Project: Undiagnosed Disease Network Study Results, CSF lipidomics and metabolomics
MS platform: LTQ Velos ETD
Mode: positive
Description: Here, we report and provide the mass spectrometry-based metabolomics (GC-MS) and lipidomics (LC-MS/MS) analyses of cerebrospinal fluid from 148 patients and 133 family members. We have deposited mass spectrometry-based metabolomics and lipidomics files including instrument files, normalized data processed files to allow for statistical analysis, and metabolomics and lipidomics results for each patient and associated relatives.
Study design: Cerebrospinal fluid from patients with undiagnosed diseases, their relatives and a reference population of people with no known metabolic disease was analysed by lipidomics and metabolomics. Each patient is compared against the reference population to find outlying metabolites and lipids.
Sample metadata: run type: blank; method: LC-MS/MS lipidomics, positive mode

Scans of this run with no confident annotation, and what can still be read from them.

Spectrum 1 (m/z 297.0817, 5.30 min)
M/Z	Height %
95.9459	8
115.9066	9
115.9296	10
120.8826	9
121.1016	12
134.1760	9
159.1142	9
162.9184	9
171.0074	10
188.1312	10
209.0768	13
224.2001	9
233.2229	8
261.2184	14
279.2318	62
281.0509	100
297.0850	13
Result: Reads as siloxane background ion. Confidence 0.95.

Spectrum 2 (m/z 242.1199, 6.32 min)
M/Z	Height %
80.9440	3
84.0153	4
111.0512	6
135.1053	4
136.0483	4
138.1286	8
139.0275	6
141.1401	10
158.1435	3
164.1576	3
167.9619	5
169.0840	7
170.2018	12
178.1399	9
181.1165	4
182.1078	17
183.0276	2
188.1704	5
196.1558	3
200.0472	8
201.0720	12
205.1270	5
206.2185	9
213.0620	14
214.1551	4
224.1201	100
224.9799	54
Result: Low-mass fragments fit 138.1286 C9H16N+.

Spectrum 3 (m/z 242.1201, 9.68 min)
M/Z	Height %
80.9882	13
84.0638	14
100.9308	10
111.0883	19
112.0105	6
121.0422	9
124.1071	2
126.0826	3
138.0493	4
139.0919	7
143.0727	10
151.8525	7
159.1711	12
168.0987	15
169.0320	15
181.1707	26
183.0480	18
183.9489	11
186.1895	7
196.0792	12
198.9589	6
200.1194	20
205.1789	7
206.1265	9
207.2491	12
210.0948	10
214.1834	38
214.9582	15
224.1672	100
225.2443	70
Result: Precursor loses CH4O to 210.0948, C2H6O to 196.0792, C3H9N to 183.0480.

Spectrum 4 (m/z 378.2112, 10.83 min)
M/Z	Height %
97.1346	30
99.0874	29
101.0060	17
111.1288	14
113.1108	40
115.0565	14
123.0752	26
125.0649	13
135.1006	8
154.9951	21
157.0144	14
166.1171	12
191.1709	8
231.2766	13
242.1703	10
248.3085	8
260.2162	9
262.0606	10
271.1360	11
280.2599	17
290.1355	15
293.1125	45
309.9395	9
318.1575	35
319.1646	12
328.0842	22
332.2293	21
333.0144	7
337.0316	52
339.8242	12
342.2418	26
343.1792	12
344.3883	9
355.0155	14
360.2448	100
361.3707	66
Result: Low-mass fragments fit 135.1006 C6H15O3+.

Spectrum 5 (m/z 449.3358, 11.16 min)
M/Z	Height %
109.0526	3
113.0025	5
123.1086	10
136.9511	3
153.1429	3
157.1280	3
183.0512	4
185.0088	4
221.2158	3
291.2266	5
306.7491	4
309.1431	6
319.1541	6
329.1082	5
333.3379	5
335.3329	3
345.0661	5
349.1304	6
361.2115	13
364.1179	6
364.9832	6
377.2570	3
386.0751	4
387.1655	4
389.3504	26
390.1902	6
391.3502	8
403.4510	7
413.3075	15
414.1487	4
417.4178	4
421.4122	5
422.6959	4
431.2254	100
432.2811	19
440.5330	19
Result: Best ion formula, uncertain: C26H45N2O4+. This scan alone may not settle the call. Some main peaks are unassigned, so the spectrum may be mixed.

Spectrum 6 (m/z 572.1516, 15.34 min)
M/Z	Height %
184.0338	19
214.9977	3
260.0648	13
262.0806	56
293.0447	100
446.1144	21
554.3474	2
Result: Best ion formula, uncertain: C36H30NS3+. Confidence 0.65.
Possible structures for C36H26S3 [M+NH4]+ (probability): c1ccc(Sc2ccc(-c3ccc(Sc4ccc(-c5ccc(Sc6ccccc6)cc5)cc4)cc3)cc2)cc1, p=0.48; not listed, p=0.52

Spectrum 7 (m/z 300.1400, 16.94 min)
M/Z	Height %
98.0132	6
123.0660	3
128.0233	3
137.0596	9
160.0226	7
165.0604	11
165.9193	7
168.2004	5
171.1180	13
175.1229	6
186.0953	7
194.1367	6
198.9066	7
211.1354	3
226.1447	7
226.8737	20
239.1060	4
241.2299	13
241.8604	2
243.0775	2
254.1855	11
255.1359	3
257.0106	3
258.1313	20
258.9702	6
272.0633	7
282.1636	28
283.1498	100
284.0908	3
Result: Precursor loses C2H2O to 258.1313.

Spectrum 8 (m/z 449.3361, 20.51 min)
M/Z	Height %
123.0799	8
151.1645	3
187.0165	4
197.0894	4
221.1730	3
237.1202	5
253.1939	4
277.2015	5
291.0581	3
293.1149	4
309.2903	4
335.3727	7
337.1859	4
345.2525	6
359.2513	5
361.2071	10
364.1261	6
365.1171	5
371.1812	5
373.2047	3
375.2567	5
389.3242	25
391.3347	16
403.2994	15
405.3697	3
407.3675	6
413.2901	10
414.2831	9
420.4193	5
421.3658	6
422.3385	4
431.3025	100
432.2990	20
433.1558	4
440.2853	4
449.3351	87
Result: Ranked ion formulas (unconfirmed): C26H45N2O4+, score 0.09.

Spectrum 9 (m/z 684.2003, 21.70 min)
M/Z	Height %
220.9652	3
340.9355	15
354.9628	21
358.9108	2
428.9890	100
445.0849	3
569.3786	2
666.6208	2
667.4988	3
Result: Reads as siloxane background ion. This scan alone may not settle the call. Confidence 0.93.

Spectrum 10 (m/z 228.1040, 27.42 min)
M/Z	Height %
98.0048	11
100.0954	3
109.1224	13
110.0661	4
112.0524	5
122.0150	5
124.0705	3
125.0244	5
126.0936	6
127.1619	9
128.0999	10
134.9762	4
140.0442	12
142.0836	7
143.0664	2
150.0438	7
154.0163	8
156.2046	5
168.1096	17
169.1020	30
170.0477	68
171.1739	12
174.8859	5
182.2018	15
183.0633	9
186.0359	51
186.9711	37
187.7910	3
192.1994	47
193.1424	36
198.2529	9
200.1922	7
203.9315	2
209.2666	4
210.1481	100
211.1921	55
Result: Low-mass fragments fit 169.1020 C13H13+.

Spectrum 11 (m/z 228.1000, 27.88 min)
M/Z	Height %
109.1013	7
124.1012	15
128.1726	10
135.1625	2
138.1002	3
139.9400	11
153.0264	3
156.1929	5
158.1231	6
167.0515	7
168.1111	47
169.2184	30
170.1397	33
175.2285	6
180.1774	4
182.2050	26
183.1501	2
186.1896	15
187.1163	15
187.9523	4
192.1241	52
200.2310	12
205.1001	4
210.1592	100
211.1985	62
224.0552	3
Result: Precursor loses HCl to 192.1241. Low-mass fragments fit 109.1013 C8H13+.

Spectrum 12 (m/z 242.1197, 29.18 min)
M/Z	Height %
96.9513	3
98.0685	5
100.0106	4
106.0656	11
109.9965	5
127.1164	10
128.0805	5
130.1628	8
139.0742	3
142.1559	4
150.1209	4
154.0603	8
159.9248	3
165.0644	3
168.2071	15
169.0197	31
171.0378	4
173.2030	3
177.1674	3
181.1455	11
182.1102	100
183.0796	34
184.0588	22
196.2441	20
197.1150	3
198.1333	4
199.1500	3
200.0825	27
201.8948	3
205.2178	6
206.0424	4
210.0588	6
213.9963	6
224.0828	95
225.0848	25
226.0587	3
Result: Ranked ion formulas (unconfirmed): C15H16NO2+, score 0.41. Low-mass fragments fit 106.0656 C7H8N+.

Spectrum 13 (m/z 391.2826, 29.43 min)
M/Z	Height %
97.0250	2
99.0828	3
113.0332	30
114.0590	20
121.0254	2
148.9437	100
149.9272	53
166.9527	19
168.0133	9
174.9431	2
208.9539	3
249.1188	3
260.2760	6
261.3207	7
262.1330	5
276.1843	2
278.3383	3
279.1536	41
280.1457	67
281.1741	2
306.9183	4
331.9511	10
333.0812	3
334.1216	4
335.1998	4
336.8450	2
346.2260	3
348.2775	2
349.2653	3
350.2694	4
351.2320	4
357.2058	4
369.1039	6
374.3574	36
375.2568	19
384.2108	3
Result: Best ion formula, uncertain: C24H39O4+. This scan alone may not settle the call. Some main peaks are unassigned, so the spectrum may be mixed.

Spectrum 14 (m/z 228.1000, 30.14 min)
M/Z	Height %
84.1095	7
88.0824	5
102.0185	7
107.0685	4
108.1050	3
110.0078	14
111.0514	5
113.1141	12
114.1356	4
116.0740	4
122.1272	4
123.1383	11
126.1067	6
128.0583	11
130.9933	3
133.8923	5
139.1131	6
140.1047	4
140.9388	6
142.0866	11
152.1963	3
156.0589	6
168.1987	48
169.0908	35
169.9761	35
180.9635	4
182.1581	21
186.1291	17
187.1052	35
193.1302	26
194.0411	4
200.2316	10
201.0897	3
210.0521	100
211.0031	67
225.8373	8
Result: Unassigned.

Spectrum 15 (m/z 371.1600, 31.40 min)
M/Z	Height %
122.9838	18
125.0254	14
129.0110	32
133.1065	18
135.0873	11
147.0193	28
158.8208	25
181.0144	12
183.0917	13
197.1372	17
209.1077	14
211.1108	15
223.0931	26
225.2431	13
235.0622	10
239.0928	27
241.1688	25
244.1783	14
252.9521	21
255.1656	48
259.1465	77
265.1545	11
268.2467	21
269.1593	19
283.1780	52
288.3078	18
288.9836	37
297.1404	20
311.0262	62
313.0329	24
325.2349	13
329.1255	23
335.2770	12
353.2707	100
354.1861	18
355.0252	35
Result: Precursor loses C6H10O5 to 209.1077.

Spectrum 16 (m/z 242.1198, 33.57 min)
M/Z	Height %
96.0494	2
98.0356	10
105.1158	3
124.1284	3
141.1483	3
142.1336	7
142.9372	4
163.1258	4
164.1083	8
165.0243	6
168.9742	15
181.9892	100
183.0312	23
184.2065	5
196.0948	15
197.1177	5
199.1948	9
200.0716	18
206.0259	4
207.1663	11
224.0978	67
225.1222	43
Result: Precursor loses C3H6 to 200.0716. Low-mass fragments fit 164.1083 C10H14NO+.

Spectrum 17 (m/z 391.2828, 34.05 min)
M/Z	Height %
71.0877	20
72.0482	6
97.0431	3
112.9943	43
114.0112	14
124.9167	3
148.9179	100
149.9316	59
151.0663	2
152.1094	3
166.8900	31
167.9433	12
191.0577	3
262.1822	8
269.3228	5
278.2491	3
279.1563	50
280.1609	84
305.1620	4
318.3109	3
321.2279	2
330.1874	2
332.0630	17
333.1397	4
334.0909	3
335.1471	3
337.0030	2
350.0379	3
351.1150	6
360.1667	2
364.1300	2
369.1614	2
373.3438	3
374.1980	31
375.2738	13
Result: Best ion formula, uncertain: C24H39O4+. This scan alone may not settle the call. Some main peaks are unassigned, so the spectrum may be mixed.
